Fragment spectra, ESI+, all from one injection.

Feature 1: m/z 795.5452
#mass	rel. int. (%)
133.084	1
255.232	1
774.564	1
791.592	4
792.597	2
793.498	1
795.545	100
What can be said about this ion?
Ion formula C39H80NaO14+; adduct and structure open. This ion alone may not settle the call. tR 6.8 min.

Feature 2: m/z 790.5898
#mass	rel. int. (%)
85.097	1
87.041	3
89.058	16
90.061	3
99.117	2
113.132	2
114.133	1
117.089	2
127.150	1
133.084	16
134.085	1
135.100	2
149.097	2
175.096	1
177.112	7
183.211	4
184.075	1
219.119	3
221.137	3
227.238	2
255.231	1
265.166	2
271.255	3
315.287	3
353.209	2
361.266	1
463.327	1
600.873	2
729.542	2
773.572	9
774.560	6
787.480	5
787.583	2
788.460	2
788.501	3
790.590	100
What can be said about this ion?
Ion formula C39H84NO14+; adduct and structure open. This scan alone may not settle the call. tR 6.9 min.

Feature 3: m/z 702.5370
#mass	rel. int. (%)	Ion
85.102	4	C6H13+
87.042	2
89.058	20
90.063	2
99.114	2
111.118	1
113.132	4	C8H17+
117.090	1
118.095	1
133.085	24	C6H13O3+
134.089	1
141.165	1
175.100	1
177.112	7	C8H17O4+
178.111	1
183.210	3	C13H27+
184.070	1
221.133	2	C17H17+
227.235	1	C15H31O+
239.152	1
255.230	2	C16H31O2+
271.262	4	C17H35O2+
315.288	2	C19H39O3+
361.267	2
503.304	2	C22H47O12+
504.307	1
579.473	1
641.475	1
685.505	12	C35H73O12+
686.505	3	C34H72NO12+
687.041	1
687.517	1
699.429	2
700.431	1
700.485	2
702.536	100	precursor
What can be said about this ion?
[M+NH4]+ of C35H72O12; a weak lead is CCCCCCCCCCCCCOCCOCCOCCOCCOCCOCCOCCOCCOCCOCCOCCO or something close to it. Likely class: Organooxygen compounds. tR 6.9 min.
Possible structures for C35H72O12 [M+NH4]+ (probability): 41% CCCCCCCCCCCCCOCCOCCOCCOCCOCCOCCOCCOCCOCCOCCOCCO | 7% CC(C)CCCCCCCCCCOCCOCCOCCOCCOCCOCCOCCOCCOCCOCCOCCO | 52% other

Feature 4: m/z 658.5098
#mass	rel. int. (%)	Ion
83.083	3
85.101	4	C6H13+
86.104	1
87.043	2	C4H7O2+
89.059	18	C4H9O2+
90.061	1
91.074	2
110.040	1
111.113	1
117.089	1
133.085	19	C6H13O3+
141.165	1
175.095	1	C8H15O4+
177.111	10	C8H17O4+
183.208	3
221.136	3
227.229	1
255.233	4	C16H31O2+
256.232	2
265.164	1	C12H25O6+
271.263	5	C17H35O2+
315.289	2	C19H39O3+
353.218	1
367.204	1
397.243	1
441.276	1
459.287	1
641.391	1
641.484	21	C33H69O11+
642.487	9
643.484	2
655.401	4
656.406	1
656.452	1
656.723	1
658.510	100	precursor
What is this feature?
[M+NH4]+ of C33H68O11; a weak lead is C13-Alcohol-10-ethoxylate, CCCCCCCCCCCCCOCCOCCOCCOCCOCCOCCOCCOCCOCCOCCO or something close to it. Likely class: Organooxygen compounds. tR 6.9 min.
Possible structures for C33H68O11 [M+NH4]+ (probability): 40% C13-Alcohol-10-ethoxylate, CCCCCCCCCCCCCOCCOCCOCCOCCOCCOCCOCCOCCOCCOCCO | 7% CC(C)CCCCCCCCCCOCCOCCOCCOCCOCCOCCOCCOCCOCCOCCO | 53% other

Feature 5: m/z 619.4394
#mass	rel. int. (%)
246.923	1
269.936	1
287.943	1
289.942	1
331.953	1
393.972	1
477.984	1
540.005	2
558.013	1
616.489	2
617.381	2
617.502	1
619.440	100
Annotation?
Ion formula probably C31H64NaO10+. This ion alone may not settle the call. tR 6.9 min.

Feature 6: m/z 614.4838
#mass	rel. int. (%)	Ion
85.100	4
89.059	19	C4H9O2+
90.066	1
103.038	2	C4H7O3+
107.069	1
111.119	1
113.132	3	C8H17+
127.146	2
133.085	27	C6H13O3+
134.089	1
141.166	1
163.095	1
177.114	6	C11H15NO+•
183.210	4	C13H27+
221.138	4	C10H21O5+
227.236	2	C15H31O+
242.283	1
255.233	4	C16H31O2+
256.235	1
265.160	2
271.264	4	C17H35O2+
272.264	1
283.174	1	C12H27O7+
353.214	1
359.318	1
415.254	5	C18H39O10+
416.248	1
498.489	1
553.428	1
597.458	33	C31H65O10+
598.465	11
599.469	2
611.367	2
612.384	1
612.428	1
614.484	100	precursor
Annotation?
[M+NH4]+ of C31H64O10; a weak lead is CCCCCCCCCCCCCOCCOCCOCCOCCOCCOCCOCCOCCOCCO or something close to it. Likely class: Organooxygen compounds. tR 6.9 min.
Possible structures for C31H64O10 [M+NH4]+ (probability): 37% CCCCCCCCCCCCCOCCOCCOCCOCCOCCOCCOCCOCCOCCO | 6% CC(C)CCCCCCCCCCOCCOCCOCCOCCOCCOCCOCCOCCOCCO | 4% CCCCCCCCCCC(C)COCCOCCOCCOCCOCCOCCOCCOCCOCCO | 53% other

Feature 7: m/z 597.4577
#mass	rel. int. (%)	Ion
85.100	7
89.059	26	C4H9O2+
90.064	2
99.116	3
117.090	1
124.085	1
126.092	1
127.147	3
133.085	27	C6H13O3+
134.087	5
177.111	16	C8H17O4+
179.113	2
183.213	2
221.140	10
227.235	3
239.149	1
248.192	1
255.231	100	C16H31O2+
256.234	14
265.157	2
266.171	2
271.260	9
272.272	2
283.173	2
309.189	2
315.289	8	C19H39O3+
397.251	1
415.255	14	C18H39O10+
416.252	2
465.372	2
553.430	2
581.427	10	C30H61O10+
582.428	4
594.340	2
595.347	3
597.452	30	precursor
Annotation?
Ion C31H65O10+, likely [M+H]+ of C31H64O10; structure open. Likely class: Organooxygen compounds. tR 6.9 min.
Possible structures for C31H64O10 [M+H]+ (probability): 32% CCCCCCCCCCCCCOCCOCCOCCOCCOCCOCCOCCOCCOCCO | 5% CC(C)CCCCCCCCCCOCCOCCOCCOCCOCCOCCOCCOCCOCCO | 4% CCCCCCCCCCC(C)COCCOCCOCCOCCOCCOCCOCCOCCOCCO | 59% other

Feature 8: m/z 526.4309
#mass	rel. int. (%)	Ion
85.101	4	C6H13+
89.059	25
90.061	2
113.129	3
117.091	1
133.085	26
134.087	3
141.165	2
177.111	11
177.137	2
178.109	1
183.211	5	C13H27+
221.131	4
222.146	1
227.230	2
232.132	1
255.228	2
265.168	2
267.125	2
271.264	5	C17H35O2+
283.175	2
285.195	1
295.279	2
315.282	4
327.200	11	C14H31O8+
328.199	3
403.226	2
475.184	1
478.375	1
509.405	100	C27H57O8+
510.409	28
511.412	4
522.451	1
523.305	1
524.334	4
526.432	90	precursor
Annotation?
Ion C27H60NO8+, likely [M+NH4]+ of C27H56O8; structure open. Likely class: Organooxygen compounds. tR 7.0 min.
Possible structures for C27H56O8 [M+NH4]+ (probability): 23% CCCCCCCCCCCCCOCCOCCOCCOCCOCCOCCOCCO | 16% CC(C)CCCCCCCCCCOCCOCCOCCOCCOCCOCCOCCO | 61% other

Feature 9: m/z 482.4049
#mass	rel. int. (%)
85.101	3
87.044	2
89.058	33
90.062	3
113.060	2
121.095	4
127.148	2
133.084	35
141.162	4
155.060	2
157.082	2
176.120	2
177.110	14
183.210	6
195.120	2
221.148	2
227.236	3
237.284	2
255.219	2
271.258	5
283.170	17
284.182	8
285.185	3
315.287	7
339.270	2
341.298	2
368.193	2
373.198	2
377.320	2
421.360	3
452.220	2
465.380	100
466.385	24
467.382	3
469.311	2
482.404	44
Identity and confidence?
Ion formula probably C25H56NO7+. This ion alone may not settle the call. tR 7.0 min.

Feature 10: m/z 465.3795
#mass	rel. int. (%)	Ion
81.070	7	C6H9+
85.098	20
89.059	100
107.079	6
109.097	6
114.130	6
131.065	6
133.085	62
147.055	6
177.111	38
183.207	12
207.032	8
223.067	6
225.040	8
227.202	7
239.141	11
255.176	8
255.230	81	C16H31O2+
256.232	17
267.001	8
271.263	11	C17H35O2+
272.277	6
281.050	10
283.178	29
285.186	7
297.085	10
311.167	8
315.291	12
331.217	7
347.261	8
377.311	6
421.352	8	C23H49O6+
447.317	6
450.345	8
463.174	8
465.380	77	precursor
Which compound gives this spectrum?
Ion C25H53O7+, likely [M+H]+ of C25H52O7; structure open. This scan alone may not settle the call. tR 7.0 min.
Possible structures for C25H52O7 [M+H]+ (probability): 25% CCCCCCCCCCCCCOCCOCCOCCOCCOCCOCCO | 6% CCCCCCC(CCCCC)COCCOCCOCCOCCOCCOCCO | 5% CCCCCCCC(CCCCC)OCCOCCOCCOCCOCCOCCO | 3% CCCCCCCCCCCCCCOCC(O)COCCOCCOCCOCCO | 61% other

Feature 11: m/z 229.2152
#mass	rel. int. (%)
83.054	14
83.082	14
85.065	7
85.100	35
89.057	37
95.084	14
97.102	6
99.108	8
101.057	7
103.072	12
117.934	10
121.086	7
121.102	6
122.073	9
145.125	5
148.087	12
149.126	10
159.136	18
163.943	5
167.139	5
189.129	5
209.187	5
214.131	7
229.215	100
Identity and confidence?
Ion C14H29O2+, likely [M+H]+ of C14H28O2; structure open. tR 7.0 min.

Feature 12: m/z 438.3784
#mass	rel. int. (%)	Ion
85.100	6	C6H13+
89.059	23
98.983	18
99.116	3
101.069	2
113.128	3
133.085	12
134.094	2
137.127	2
151.102	2
155.095	2
158.153	3
170.141	2
177.108	4
191.183	2
201.165	3
221.143	3
227.238	3
239.145	24
240.153	3
248.209	2
254.108	2
259.234	2
271.148	2
271.266	3
280.245	3
291.224	2
315.291	3
377.334	3
383.275	2
421.351	100	C23H49O6+
422.357	15
423.368	5
424.684	2
425.075	2
438.373	9	precursor
Best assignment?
Ion formula probably C23H52NO6+. This ion alone may not settle the call. tR 7.0 min.

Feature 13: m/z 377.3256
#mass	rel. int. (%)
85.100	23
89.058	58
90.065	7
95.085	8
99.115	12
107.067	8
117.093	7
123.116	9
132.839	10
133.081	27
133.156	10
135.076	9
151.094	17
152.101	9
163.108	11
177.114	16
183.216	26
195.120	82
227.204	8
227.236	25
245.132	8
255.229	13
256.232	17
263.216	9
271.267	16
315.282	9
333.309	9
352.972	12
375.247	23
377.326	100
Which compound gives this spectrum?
Ion C21H45O5+, likely [M+H]+ of C21H44O5; structure open. Much of the strong signal is not assigned to this ion. tR 7.0 min.

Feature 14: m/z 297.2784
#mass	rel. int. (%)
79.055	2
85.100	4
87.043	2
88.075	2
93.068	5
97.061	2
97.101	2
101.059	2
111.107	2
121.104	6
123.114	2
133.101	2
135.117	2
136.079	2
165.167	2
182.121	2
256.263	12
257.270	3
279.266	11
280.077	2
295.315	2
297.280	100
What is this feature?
Ion C19H37O2+, likely [M+H]+ of C19H36O2; structure open. tR 7.1 min.

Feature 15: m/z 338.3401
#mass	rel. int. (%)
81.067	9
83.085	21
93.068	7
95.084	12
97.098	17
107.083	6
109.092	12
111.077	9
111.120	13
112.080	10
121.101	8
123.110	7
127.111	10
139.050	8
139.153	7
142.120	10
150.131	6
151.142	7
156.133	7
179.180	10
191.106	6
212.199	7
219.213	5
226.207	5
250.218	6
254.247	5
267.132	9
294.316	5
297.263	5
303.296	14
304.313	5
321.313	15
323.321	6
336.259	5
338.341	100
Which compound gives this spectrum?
Ion formula probably C22H44NO+. tR 7.1 min.

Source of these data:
Sample origin: Homo sapiens
MS platform: maXis
Study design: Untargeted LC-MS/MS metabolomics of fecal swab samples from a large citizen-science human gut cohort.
Clinical group: unhealthy (not otherwise specified)
Material: feces
Extract: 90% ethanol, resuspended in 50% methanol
Project: AmericanGut3K dataset
Tags: Fecal
Repository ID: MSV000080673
